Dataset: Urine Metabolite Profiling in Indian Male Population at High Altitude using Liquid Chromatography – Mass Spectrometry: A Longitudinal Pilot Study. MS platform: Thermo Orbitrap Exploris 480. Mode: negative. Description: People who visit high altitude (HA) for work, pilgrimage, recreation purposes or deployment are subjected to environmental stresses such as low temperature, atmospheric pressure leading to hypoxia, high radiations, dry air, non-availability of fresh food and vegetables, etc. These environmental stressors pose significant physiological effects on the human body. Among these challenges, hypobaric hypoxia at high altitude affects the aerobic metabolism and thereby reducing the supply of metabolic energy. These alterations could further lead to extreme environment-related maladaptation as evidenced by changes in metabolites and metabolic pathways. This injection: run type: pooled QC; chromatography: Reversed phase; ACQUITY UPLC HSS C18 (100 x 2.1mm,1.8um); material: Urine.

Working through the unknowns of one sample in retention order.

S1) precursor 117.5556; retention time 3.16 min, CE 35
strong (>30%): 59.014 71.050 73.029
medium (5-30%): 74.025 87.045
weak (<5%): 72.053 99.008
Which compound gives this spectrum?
No confident match or formula.

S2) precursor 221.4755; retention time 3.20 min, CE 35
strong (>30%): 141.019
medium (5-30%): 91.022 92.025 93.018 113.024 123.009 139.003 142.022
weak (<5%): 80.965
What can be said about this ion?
Unknown.

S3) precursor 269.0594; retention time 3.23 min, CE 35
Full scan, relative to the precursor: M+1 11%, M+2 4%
strong (>30%): 182.028 [C8H8NO2S- (C3H5NO2 lost)]
medium (5-30%): 183.031
weak (<5%): 226.389
Identity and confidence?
Ion C11H13N2O4S-, likely [M-H]- of C11H14N2O4S; structure open. Likely class: Carboxylic acids and derivatives.
Ranked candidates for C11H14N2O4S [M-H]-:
- 3-(Cystein-S-yl)paracetamol, CC(=O)Nc1ccc(O)c(SCC(N)C(=O)O)c1: 0.46
- CC(=O)Nc1ccc(O)cc1SCC(N)C(=O)O: 0.03
- not listed: 0.51

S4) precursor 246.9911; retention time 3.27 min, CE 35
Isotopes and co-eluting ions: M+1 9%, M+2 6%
strong (>30%): 167.035 [C8H7O4- (SO3 lost)]
medium (5-30%): 168.038
weak (<5%): 123.045 166.050 246.991 [precursor]
What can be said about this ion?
[M-H]- of C8H8O7S; probably vanillic acid sulfateacid lactone, COc1cc(C(=O)O)ccc1OS(=O)(=O)O or a near isomer. Likely class: Benzene and substituted derivatives.
Ranked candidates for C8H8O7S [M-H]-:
- vanillic acid sulfateacid lactone, COc1cc(C(=O)O)ccc1OS(=O)(=O)O: 0.22
- 4-methoxy-3-(sulfooxy)benzoic acid, COc1ccc(C(=O)O)cc1OS(=O)(=O)O: 0.10
- not listed: 0.68

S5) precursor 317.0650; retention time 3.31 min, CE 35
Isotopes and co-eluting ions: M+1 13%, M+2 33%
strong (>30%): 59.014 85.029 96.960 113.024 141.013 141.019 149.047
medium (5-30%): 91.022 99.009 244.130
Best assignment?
Ion formula probably C16H13O7-. This scan alone may not settle the call.

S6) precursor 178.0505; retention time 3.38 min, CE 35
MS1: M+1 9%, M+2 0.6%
strong (>30%): 134.061 [C8H8NO- (CO2 lost)] 178.050 [precursor]
medium (5-30%): 135.064
weak (<5%): 56.014 75.009 [C2H3O3-] 77.039 [C6H5-] 79.957 98.991 107.050 132.045
Identity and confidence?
[M-H]- of C9H9NO3; best candidate, uncertain: Hippuric acid, O=C(O)CNC(=O)c1ccccc1.
Ranked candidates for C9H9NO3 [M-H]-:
- Hippuric acid, O=C(O)CNC(=O)c1ccccc1: 0.69
- not listed: 0.31

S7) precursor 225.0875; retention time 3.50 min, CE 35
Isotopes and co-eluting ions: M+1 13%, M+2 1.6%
strong (>30%): 82.030 [C4H4NO-] 181.098 [C9H13N2O2- (CO2 lost)] 225.088 [precursor]
medium (5-30%): 112.040 [C5H6NO2-] 182.101
weak (<5%): 110.025 114.056 153.066 163.087 164.017
Which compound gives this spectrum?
[M-H]- of C10H14N2O4; probably PyroGlu-Pro, O=C1CCC(C(=O)N2CCCC2C(=O)O)N1 or a near isomer. Likely class: Carboxylic acids and derivatives.
Ranked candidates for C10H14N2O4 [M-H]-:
- PyroGlu-Pro, O=C1CCC(C(=O)N2CCCC2C(=O)O)N1: 0.85
- CC1NC(C(=O)N2CCCC2C(=O)O)=CO1: 0.05
- not listed: 0.10

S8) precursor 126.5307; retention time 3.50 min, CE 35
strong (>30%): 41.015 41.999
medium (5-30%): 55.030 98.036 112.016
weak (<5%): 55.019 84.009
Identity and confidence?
No confident match or formula.

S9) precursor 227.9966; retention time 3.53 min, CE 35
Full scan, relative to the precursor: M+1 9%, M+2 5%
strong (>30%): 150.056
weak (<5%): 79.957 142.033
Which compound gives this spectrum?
Ion formula C8H6NO5S-; adduct and structure open. This scan alone may not settle the call. Much of the strong signal is not assigned to this ion.

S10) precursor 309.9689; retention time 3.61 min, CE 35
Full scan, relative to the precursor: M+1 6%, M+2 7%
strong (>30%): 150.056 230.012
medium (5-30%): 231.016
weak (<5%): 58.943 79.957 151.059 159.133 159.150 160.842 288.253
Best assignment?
Formula candidates: C8H8NO8S2- (score 0.92, explains 49%). The first would be C8H9NO8S2 as [M-H]-. If C8H8NO8S2-: fragment formulas: 230.012 C8H8NO5S-, 150.056 C8H8NO2-. Losses from the precursor: SO3 to 230.012.

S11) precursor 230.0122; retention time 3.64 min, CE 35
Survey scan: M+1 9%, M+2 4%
strong (>30%): 150.056 [C8H8NO2- from *Oc1ccc(NC(C)=O)cc1] 230.012 [precursor]
medium (5-30%): 151.059
weak (<5%): 79.957
Identity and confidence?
[M-H]- of C8H9NO5S, probably Paracetamol sulfate, CC(=O)Nc1ccc(OS(=O)(=O)O)cc1.
Ranked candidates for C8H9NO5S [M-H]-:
- Paracetamol sulfate, CC(=O)Nc1ccc(OS(=O)(=O)O)cc1: 0.86
- not listed: 0.14

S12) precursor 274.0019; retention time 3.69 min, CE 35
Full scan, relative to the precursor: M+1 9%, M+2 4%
strong (>30%): 150.056 [C8H8NO2-] 194.045 [C9H8NO4- (SO3 lost)]
medium (5-30%): 195.049 230.013 [C8H8NO5S- (CO2 lost)] 274.002 [precursor]
weak (<5%): 151.059
Identity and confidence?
[M-H]- of C9H9NO7S; probably 4-Hydroxyhippuric acid sulfate, O=C(O)CNC(=O)c1cccc(OS(=O)(=O)O)c1 or a near isomer. Likely class: Carboxylic acids and derivatives.
Ranked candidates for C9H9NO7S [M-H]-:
- 4-Hydroxyhippuric acid sulfate, O=C(O)CNC(=O)c1cccc(OS(=O)(=O)O)c1: 0.47
- not listed: 0.53

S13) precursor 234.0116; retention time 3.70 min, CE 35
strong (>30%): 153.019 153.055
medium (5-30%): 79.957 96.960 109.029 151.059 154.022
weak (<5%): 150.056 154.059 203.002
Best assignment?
No confident match or formula. The spectrum may be mixed.

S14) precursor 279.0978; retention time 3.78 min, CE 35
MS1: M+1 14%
strong (>30%): 145.062 [C5H9N2O3-]
medium (5-30%): 127.051 [C5H7N2O2-] 146.065
weak (<5%): 128.035 133.029
Annotation?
Tentatively 3-hydroxyphenylacetoylglutamine, NC(=O)CCC(NC(=O)Cc1cccc(O)c1)C(=O)O or a related isomer (C13H16N2O5, [M-H]-). Likely class: Carboxylic acids and derivatives.
Ranked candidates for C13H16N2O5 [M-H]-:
- 3-hydroxyphenylacetoylglutamine, NC(=O)CCC(NC(=O)Cc1cccc(O)c1)C(=O)O: 0.12
- NC(=O)CCC(NC(=O)Cc1ccc(O)cc1)C(=O)O (in silico): 0.04
- not listed: 0.84

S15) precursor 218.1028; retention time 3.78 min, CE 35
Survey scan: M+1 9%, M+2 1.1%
strong (>30%): 88.040 [C3H6NO2-] 139.040 [C7H7O3- (C2H9NO2 lost)] 146.082 [C6H12NO3- (C3H4O2 lost)]
medium (5-30%): 71.014 [C3H3O2-] 79.957 124.016 [C6H4O3-•] 203.973 218.103 [precursor]
weak (<5%): 71.050
Identity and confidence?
Tentatively pantothenic acid, CC(C)(CO)C(O)C(=O)NCCC(=O)O or a related isomer (C9H17NO5, [M-H]-).
Ranked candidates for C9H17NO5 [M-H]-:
- pantothenic acid, CC(C)(CO)C(O)C(=O)NCCC(=O)O: 0.48
- CC(C)(CO)C(O)C(=O)OCCC(N)=O: 0.05
- 4-(2-carboxyethylamino)-3-hydroxy-2,2-dimethylbutanoic acid, CC(C)(C(=O)O)C(O)CNCCC(=O)O: 0.03
- not listed: 0.44

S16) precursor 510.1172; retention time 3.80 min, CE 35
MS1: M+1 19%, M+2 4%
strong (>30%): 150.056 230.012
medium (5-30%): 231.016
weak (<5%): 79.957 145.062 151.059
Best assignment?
Formula candidates: C21H24N3O10S- (score 0.65, explains 93%). The first would be C21H25N3O10S as [M-H]-. If C21H24N3O10S-: peaks explained: 230.012 C8H8NO5S-, 150.056 C8H8NO2-.

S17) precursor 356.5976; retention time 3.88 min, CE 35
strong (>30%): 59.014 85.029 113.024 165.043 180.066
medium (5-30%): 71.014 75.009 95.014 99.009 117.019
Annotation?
Low-mass fragments fit 117.019 C4H5O4-, 113.024 C5H5O3-, 99.009 C4H3O3-, 95.014 C5H3O2-, 85.029 C4H5O2-, 75.009 C2H3O3-, 71.014 C3H3O2-, 59.014 C2H3O2-.

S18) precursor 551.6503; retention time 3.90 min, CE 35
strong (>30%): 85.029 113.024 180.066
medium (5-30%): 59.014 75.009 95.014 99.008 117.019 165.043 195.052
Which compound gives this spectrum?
Low-mass fragments fit 117.019 C4H5O4-, 113.024 C5H5O3-, 99.008 C4H3O3-, 95.014 C5H3O2-, 85.029 C4H5O2-, 75.009 C2H3O3-, 59.014 C2H3O2-.

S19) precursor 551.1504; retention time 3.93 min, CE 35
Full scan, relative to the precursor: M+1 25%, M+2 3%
strong (>30%): 85.029 [C4H5O2-] 113.024 [C5H5O3-] 180.066 [C9H10NO3-]
medium (5-30%): 59.014 [C2H3O2-] 75.009 [C2H3O3-] 99.008 [C4H3O3-] 103.003 [C3H3O4-] 117.019 [C4H5O4-] 165.043 [C8H7NO3-•] 175.024 [C6H7O6-]
What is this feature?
Ion C24H27N2O13-, likely [M-H]- of C24H28N2O13; structure open.

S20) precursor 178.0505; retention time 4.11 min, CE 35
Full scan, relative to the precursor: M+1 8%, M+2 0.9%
strong (>30%): 134.061 [C8H8NO- (CO2 lost)] 178.051 [precursor]
medium (5-30%): 74.007 116.017 135.064
weak (<5%): 56.014 77.040 84.045 132.045 135.081
What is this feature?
[M-H]- of C9H9NO3; best candidate, uncertain: Hippuric acid, O=C(O)CNC(=O)c1ccccc1.
Ranked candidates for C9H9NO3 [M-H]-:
- Hippuric acid, O=C(O)CNC(=O)c1ccccc1: 0.67
- not listed: 0.33

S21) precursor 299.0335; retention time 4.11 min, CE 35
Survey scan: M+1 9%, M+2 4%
strong (>30%): 158.061 [C10H8NO-] 219.077 [C11H11N2O3- (SO3 lost)] 238.017 [C10H8NO4S- (CH3NO2 lost)] 299.034 [precursor]
medium (5-30%): 79.957 157.050 [C7H9O4-] 175.087 [C10H11N2O-] 220.081 225.009 [C9H7NO4S-•] 254.012 [C10H8NO5S- (CH3NO lost)]
Which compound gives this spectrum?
Ion C11H11N2O6S-, likely [M-H]- of C11H12N2O6S; structure open.

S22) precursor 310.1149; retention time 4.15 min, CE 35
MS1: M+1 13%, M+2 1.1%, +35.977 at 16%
strong (>30%): 178.073 [C7H8N5O-] 310.115 [precursor]
medium (5-30%): 179.077
weak (<5%): 133.015 145.062
Best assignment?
Tentatively N2,N2-Dimethylguanosine, CN(C)c1nc2c(ncn2C2OC(CO)C(O)C2O)c(=O)[nH]1 or a related isomer (C12H17N5O5, [M-H]-). Likely class: Purine nucleosides.
Ranked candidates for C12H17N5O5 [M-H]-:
- N2,N2-Dimethylguanosine, CN(C)c1nc2c(ncn2C2OC(CO)C(O)C2O)c(=O)[nH]1: 0.29
- not listed: 0.71

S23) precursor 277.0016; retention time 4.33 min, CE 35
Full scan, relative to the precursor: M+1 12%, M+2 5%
strong (>30%): 124.007 197.045 [C9H9O5- (SO3 lost)]
medium (5-30%): 79.957 96.960 [HO4S-] 153.055 [C8H9O3-] 182.022 [C8H6O5-•] 197.081 198.049 260.059
weak (<5%): 106.981 [C2H3O3S-]
Annotation?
[M-H]- of C9H10O8S; probably Syringic acid sulfate, COc1cc(C(=O)O)cc(OC)c1OS(=O)(=O)O or a near isomer. Likely class: Benzene and substituted derivatives.
Ranked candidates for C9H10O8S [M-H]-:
- Syringic acid sulfate, COc1cc(C(=O)O)cc(OC)c1OS(=O)(=O)O: 0.19
- not listed: 0.81

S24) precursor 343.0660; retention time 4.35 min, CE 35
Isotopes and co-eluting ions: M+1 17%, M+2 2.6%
strong (>30%): 85.029 [C4H5O2-] 113.024 [C5H5O3-] 167.035 [C8H7O4-]
medium (5-30%): 59.014 [C2H3O2-] 71.014 [C3H3O2-] 95.014 [C5H3O2-] 99.008 [C4H3O3-] 123.045 [C7H7O2-] 168.038 193.035 [C6H9O7-]
Annotation?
Tentatively Vanillic acid glucuronide, COc1cc(C(=O)OC2OC(C(=O)O)C(O)C(O)C2O)ccc1O or a related isomer (C14H16O10, [M-H]-).

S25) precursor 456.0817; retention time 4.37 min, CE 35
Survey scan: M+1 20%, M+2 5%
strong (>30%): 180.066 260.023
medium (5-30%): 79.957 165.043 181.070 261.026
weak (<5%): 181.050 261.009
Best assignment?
Unknown.

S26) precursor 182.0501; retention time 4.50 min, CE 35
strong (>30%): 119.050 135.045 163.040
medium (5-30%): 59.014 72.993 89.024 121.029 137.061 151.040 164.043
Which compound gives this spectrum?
Low-mass fragments fit 89.024 C3H5O3-, 59.014 C2H3O2-.

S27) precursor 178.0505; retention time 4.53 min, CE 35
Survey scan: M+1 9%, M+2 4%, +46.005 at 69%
strong (>30%): 134.061 [C8H8NO- (CO2 lost)] 178.051 [precursor]
medium (5-30%): 135.056 135.064
weak (<5%): 56.014 [C2H2NO-] 77.040 78.035 107.061 135.081 164.034
Annotation?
Ion C9H8NO3-, likely [M-H]- of C9H9NO3; structure open. This scan alone may not settle the call.
Ranked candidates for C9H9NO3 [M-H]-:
- Hippuric acid, O=C(O)CNC(=O)c1ccccc1: 0.30
- [CH-]=[NH+]C1=CC2OC2(C=CC(=O)O)C1: 0.07
- O=C(O)CCC(=O)c1cccnc1: 0.04
- not listed: 0.59

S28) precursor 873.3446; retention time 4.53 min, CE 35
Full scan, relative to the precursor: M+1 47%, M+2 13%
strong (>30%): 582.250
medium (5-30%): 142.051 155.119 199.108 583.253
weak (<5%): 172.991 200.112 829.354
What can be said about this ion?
Low-mass fragments fit 155.119 C8H15N2O-, 142.051 C6H8NO3-.

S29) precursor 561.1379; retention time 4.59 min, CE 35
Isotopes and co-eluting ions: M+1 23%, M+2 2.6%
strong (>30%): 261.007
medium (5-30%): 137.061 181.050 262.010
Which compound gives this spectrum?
Formula candidates: C22H29N2O13S- (score 0.17, explains 100%). Low-mass fragments fit 137.061 C8H9O2-.

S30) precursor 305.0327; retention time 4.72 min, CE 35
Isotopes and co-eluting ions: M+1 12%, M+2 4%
strong (>30%): 101.024 [C4H5O3-] 123.045 [C7H7O2-] 163.076 [C10H11O2-] 305.033 [precursor]
medium (5-30%): 96.960 [HO4S-] 124.048 195.065 [C10H11O4-] 207.066 [C11H11O4- (H2O4S lost)] 225.076 [C11H13O5- (SO3 lost)]
weak (<5%): 203.001 [C7H7O5S-]
What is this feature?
Tentatively 4-hydroxy-5-(4-hydroxy-3-sulfooxyphenyl)pentanoic acid, O=C(O)CCC(O)Cc1ccc(O)c(OS(=O)(=O)O)c1 or a related isomer (C11H14O8S, [M-H]-). Likely class: Fatty Acyls.
Ranked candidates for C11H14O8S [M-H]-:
- 4-Hydroxy-5-(3',4'-dihydroxyphenyl)-valeric acid 4'-sulfate, O=C(O)CCC(O)Cc1ccc(OS(=O)(=O)O)c(O)c1: 0.09
- 4-hydroxy-5-(4-hydroxy-3-sulfooxyphenyl)pentanoic acid, O=C(O)CCC(O)Cc1ccc(O)c(OS(=O)(=O)O)c1: 0.07
- not listed: 0.84
